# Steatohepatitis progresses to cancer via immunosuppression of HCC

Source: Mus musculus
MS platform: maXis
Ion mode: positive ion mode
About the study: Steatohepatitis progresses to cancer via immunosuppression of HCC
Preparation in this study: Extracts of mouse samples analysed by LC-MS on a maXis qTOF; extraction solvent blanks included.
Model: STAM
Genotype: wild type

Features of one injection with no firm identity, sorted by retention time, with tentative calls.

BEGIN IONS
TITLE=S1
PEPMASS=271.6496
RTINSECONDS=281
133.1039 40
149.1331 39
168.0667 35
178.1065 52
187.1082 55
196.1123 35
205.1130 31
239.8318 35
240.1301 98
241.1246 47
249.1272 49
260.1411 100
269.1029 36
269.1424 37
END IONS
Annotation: No confident formula. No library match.

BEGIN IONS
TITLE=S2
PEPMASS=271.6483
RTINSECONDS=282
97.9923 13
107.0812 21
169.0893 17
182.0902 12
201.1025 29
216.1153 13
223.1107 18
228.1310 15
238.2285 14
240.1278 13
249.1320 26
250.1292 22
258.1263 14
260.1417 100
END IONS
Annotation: No confident formula. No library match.

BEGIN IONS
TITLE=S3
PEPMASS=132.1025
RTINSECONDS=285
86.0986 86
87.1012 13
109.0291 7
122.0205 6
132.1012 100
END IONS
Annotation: Best ion formula, uncertain: C6H14NO2+. This scan alone may not settle the call.
